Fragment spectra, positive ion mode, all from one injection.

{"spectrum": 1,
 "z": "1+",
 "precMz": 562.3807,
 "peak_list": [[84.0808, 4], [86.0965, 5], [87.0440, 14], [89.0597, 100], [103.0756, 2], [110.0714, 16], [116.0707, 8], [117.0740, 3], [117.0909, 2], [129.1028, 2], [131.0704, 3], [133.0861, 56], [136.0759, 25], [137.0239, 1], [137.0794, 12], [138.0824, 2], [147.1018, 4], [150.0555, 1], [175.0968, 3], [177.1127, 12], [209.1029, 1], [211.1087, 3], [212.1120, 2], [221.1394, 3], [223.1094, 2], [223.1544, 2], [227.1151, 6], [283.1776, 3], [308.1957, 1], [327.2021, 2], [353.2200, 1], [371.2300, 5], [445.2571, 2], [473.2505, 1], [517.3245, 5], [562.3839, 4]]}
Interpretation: Ion formula C25H56NO12+; adduct and structure open. A better scan would help confirm this. Retention time: 4.3 min.
Assigned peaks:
  87.0440 C4H7O2+
  89.0597 C4H9O2+
  177.1127 C8H17O4+
  562.3839 C25H56NO12+ precursor

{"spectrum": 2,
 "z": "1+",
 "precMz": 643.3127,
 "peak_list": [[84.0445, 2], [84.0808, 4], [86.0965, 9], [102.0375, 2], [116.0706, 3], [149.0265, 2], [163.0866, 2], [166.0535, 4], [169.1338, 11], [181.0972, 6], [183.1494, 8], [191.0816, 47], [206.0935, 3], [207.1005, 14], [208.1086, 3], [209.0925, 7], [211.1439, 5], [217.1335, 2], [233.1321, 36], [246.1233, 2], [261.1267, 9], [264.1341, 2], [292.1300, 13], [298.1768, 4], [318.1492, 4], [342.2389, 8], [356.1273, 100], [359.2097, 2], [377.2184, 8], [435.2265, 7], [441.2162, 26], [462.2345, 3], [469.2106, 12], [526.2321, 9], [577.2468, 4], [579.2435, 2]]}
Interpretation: Best ion formula, uncertain: C31H43N6O9+. Another ion of the same compound would help confirm this. Retention time: 4.3 min.
Assigned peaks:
  84.0808 C5H10N+
  86.0965 C5H12N+
  169.1338 C9H17N2O+
  181.0972 C9H13N2O2+
  183.1494 C10H19N2O+
  191.0816 C10H11N2O2+
  207.1005 C10H13N3O2+•
  209.0925 C10H13N2O3+
  211.1439 C11H19N2O2+
  233.1321 C18H17+
  261.1267 C19H17O+
  292.1300 C14H18N3O4+
  318.1492 C21H20NO2+
  342.2389 C17H32N3O4+
  441.2162 C28H29N2O3+
  469.2106 C26H31NO7+•

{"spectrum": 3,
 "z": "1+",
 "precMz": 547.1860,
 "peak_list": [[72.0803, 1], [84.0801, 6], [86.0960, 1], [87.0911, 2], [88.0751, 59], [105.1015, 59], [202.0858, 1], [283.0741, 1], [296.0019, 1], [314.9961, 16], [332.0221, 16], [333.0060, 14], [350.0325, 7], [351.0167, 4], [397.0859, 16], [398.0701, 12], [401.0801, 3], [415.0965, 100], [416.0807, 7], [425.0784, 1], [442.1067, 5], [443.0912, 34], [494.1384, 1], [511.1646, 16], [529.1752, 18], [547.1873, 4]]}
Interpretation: Mass differences fit H2O to 529.1752, 2 H2O to 511.1646. No confident formula. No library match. Retention time: 4.4 min.

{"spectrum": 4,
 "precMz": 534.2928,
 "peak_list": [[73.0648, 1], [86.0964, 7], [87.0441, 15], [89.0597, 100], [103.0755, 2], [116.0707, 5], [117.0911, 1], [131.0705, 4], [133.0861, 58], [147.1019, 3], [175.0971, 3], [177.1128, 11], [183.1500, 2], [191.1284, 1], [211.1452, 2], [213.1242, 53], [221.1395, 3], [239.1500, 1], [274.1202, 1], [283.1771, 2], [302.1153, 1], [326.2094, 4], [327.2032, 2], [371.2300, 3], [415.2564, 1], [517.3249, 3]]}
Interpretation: [M+H]+ of C26H39N5O7; a weak lead is CC(NC(=O)C(NC(=O)C(N)C(C)O)C(C)C)C(=O)N1CCCC1C(=O)NC(Cc1ccccc1)C(=O)O or something close to it. A better scan would help confirm this. Retention time: 4.3 min.
Assigned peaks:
  86.0964 C5H12N+
  87.0441 C4H7O2+
  116.0707 C5H10NO2+
  213.1242 C10H17N2O3+
Chance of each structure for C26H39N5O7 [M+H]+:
  CC(NC(=O)C(NC(=O)C(N)C(C)O)C(C)C)C(=O)N1CCCC1C(=O)NC(Cc1ccccc1)C(=O)O (58%)
  something else (42%)

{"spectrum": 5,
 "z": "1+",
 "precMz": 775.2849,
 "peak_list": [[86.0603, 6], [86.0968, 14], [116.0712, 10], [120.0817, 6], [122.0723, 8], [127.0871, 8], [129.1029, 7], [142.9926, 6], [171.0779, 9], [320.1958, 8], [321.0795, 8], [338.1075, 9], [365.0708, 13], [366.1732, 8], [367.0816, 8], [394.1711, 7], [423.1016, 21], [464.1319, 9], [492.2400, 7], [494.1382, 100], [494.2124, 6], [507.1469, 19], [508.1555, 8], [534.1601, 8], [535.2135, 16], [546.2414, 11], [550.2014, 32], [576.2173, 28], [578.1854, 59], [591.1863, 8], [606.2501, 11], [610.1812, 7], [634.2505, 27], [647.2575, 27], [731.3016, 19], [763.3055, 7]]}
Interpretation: Small ions: 127.0871 C6H11N2O+, 86.0968 C5H12N+, 86.0603 C4H8NO+. No confident formula. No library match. Retention time: 4.4 min.

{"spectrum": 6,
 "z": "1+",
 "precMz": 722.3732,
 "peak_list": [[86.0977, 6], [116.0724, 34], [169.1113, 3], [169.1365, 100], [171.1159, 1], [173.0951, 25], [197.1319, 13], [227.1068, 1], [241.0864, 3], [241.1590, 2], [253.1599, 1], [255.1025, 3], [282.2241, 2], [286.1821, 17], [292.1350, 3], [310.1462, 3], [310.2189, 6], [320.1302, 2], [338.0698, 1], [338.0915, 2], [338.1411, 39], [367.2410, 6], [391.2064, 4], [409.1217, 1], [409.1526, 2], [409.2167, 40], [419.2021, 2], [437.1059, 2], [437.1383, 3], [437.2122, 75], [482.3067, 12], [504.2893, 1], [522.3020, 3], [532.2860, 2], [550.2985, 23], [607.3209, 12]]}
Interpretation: Likely formula C33H51N7O11 ([M+H]+, ion C33H52N7O11+). A better scan would help confirm this. Retention time: 4.4 min.
Assigned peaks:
  173.0951 C10H11N3+•
  197.1319 C15H17+
  310.2189 C10H28N7O4+
  367.2410 C28H31+
  482.3067 C21H44N3O9+

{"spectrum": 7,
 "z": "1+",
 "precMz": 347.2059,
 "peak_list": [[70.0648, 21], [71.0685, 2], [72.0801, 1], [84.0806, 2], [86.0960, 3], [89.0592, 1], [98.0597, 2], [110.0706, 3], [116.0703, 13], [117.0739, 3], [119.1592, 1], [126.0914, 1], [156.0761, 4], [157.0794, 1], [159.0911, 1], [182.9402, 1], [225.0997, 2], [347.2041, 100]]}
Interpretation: Small ions: 116.0703 C5H10NO2+, 98.0597 C5H8NO+, 86.0960 C5H12N+, 84.0806 C5H10N+, 70.0648 C4H8N+. Commonly read as 86.0960 (leucine or isoleucine immonium), 70.0648 (proline immonium), though other structures fit. No confident formula. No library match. Retention time: 4.3 min.

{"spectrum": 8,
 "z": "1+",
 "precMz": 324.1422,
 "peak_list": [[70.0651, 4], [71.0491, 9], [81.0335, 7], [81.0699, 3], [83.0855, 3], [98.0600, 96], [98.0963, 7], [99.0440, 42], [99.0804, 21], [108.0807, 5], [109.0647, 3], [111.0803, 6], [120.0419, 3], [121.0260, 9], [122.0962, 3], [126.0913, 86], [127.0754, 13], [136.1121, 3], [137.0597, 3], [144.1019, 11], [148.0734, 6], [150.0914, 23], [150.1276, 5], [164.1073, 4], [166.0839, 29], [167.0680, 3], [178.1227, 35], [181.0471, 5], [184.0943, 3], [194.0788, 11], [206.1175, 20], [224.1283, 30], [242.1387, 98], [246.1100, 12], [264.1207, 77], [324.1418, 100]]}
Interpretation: Best ion formula, uncertain: C14H23NNaO6+. Retention time: 4.4 min.
Assigned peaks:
  71.0491 C4H7O+
  81.0335 C5H5O+
  98.0600 C5H8NO+
  98.0963 C6H12N+
  99.0440 C5H7O2+
  99.0804 C6H11O+
  108.0807 C7H10N+
  111.0803 C7H11O+
  121.0260 C5H6NaO2+
  126.0913 C7H12NO+ loss of C7H11NaO5
  127.0754 C7H11O2+ loss of C7H12NNaO4
  144.1019 C7H14NO2+ loss of C7H9NaO4
  148.0734 C7H11NNaO+ loss of C7H12O5
  150.0914 C9H12NO+ loss of C5H11NaO5
  150.1276 C10H16N+ loss of C4H7NaO6
  166.0839 C7H13NNaO2+ loss of C7H10O4
  178.1227 C11H16NO+ loss of C3H7NaO5
  181.0471 C7H10NaO4+ loss of C7H13NO2
  194.0788 C8H13NNaO3+ loss of C6H10O3
  206.1175 C12H16NO2+ loss of C2H7NaO4
  224.1283 C12H18NO3+ loss of C2H5NaO3
  242.1387 C12H20NO4+ loss of C2H3NaO2
  246.1100 C12H17NNaO3+ loss of C2H6O3
  264.1207 C12H19NNaO4+ loss of C2H4O2
  324.1418 C14H23NNaO6+ precursor

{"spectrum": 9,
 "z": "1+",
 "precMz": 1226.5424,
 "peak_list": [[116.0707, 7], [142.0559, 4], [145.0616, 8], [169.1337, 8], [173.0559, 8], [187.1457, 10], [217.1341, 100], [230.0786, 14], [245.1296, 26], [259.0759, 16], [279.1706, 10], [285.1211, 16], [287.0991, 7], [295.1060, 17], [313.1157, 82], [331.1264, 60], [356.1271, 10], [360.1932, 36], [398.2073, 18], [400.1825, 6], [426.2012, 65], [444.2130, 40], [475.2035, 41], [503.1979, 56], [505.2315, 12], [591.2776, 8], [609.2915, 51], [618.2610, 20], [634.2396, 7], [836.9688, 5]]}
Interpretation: Small ions: 173.0559 C6H9N2O4+, 169.1337 C9H17N2O+, 116.0707 C5H10NO2+. No confident formula. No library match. Retention time: 4.4 min.

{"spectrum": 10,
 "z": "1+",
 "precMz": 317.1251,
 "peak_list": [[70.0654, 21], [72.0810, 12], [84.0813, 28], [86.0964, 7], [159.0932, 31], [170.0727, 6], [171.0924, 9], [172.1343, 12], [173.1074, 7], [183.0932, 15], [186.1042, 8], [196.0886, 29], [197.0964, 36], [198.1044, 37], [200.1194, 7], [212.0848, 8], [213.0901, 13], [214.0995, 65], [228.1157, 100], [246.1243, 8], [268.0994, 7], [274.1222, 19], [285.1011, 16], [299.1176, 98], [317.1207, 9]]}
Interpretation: Likely formula C15H16N4O4 ([M+H]+, ion C15H17N4O4+). Retention time: 4.4 min.

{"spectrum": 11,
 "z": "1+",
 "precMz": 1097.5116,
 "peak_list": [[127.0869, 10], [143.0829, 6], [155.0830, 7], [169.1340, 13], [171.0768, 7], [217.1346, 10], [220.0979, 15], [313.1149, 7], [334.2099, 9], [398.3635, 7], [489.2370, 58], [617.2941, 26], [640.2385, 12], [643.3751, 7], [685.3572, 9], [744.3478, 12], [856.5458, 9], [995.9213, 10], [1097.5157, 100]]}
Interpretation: Small ions: 171.0768 C7H11N2O3+, 169.1340 C9H17N2O+, 127.0869 C6H11N2O+. No confident formula. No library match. Retention time: 4.3 min.

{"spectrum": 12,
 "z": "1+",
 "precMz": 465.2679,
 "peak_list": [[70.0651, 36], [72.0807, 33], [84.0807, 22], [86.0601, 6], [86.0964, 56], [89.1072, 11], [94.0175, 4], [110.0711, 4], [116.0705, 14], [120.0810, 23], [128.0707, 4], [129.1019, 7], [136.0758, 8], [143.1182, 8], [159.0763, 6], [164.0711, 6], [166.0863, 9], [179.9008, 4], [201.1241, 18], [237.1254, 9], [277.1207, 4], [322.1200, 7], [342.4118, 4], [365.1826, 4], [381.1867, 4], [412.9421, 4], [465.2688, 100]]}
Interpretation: Likely formula C21H38N4O6 ([M+Na]+, ion C21H38N4NaO6+). Another ion of the same compound would help confirm this. Retention time: 4.4 min.
Assigned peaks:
  70.0651 C4H8N+
  72.0807 C4H10N+
  84.0807 C5H10N+
  86.0601 C4H8NO+
  86.0964 C5H12N+
  89.1072 C4H13N2+
  110.0711 C5H8N3+
  116.0705 C5H10NO2+
  120.0810 C8H10N+
  128.0707 C6H10NO2+
  129.1019 C6H13N2O+
  136.0758 C8H10NO+
  143.1182 C7H15N2O+
  159.0763 C6H11N2O3+
  164.0711 C9H10NO2+
  166.0863 C9H12NO2+
  465.2688 C21H38N4NaO6+ precursor

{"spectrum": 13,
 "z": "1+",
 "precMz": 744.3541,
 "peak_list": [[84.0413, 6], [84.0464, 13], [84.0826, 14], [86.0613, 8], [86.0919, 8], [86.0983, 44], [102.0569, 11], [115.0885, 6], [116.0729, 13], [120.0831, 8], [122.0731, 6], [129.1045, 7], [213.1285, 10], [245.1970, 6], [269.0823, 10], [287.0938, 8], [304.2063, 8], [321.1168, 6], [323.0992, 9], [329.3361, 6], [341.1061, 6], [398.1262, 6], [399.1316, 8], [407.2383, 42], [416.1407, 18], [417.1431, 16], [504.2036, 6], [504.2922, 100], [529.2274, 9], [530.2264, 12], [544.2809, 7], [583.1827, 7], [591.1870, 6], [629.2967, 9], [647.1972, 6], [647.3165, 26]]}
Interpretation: Best ion formula, uncertain: C33H51N7NaO11+. Another ion of the same compound would help confirm this. Retention time: 4.4 min.
Assigned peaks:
  84.0413 C2H7NNaO+
  245.1970 C11H25N4O2+
  416.1407 C15H22N5O9+
  417.1431 C22H22N2NaO5+
  529.2274 C24H34N4NaO8+

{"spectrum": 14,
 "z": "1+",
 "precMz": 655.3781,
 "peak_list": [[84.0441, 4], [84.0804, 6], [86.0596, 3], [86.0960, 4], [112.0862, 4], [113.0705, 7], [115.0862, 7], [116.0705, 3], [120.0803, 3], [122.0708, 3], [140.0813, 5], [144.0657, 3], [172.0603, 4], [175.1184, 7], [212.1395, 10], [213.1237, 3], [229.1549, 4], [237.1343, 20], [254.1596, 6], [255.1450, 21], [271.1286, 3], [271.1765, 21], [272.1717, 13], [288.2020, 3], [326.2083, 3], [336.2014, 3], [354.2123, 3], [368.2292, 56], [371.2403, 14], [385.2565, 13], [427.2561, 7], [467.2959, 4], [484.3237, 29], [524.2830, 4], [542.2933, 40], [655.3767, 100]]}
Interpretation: Small ions: 172.0603 C7H10NO4+, 144.0657 C6H10NO3+, 116.0705 C5H10NO2+, 115.0862 C5H11N2O+, 113.0705 C5H9N2O+, 86.0960 C5H12N+, 84.0804 C5H10N+, 84.0441 C4H6NO+. No confident formula. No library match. Retention time: 4.4 min.

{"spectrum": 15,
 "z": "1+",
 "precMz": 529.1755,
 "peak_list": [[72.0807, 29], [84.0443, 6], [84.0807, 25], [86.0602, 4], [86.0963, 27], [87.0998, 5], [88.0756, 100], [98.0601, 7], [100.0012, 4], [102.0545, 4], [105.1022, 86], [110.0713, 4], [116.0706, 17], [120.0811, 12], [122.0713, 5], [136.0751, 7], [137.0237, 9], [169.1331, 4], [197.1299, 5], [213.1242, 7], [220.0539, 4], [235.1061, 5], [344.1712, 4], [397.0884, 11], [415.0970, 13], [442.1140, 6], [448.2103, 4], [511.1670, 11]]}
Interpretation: Small ions: 120.0811 C8H10N+, 116.0706 C5H10NO2+, 105.1022 C4H13N2O+, 98.0601 C5H8NO+, 88.0756 C4H10NO+, 86.0963 C5H12N+, 84.0807 C5H10N+, 84.0443 C4H6NO+, 72.0807 C4H10N+. Commonly read as 86.0963 (leucine or isoleucine immonium), 84.0807 (lysine or pipecolate immonium), though other structures fit. Formula candidates: C23H23F2N8O5+ (93% of fragment height); C26H22FN8O4+ (93% of fragment height). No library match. Retention time: 4.4 min.

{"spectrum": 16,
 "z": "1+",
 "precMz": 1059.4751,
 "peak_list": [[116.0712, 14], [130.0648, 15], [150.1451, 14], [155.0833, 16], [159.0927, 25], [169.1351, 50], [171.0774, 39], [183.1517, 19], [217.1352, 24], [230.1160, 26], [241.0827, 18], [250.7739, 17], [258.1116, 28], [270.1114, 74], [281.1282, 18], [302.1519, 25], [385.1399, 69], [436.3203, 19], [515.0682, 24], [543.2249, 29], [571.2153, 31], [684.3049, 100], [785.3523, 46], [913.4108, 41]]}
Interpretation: Small ions: 130.0648 C9H8N+, 116.0712 C5H10NO2+. No confident formula. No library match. Retention time: 4.3 min.

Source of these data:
Sample origin: Burkholderia
Instrument: Orbitrap ID-X
Study design: Lasso peptide biosynthetic gene clusters were expressed in heterologous hosts (Burkholderia, Escherichia coli, Streptomyces coelicolor). Cultures were grown in different media and extracted with several methods, with empty-vector strains as controls.
Method: Orbitrap ID-X LC-MS/MS
Extract: XAD resin
Data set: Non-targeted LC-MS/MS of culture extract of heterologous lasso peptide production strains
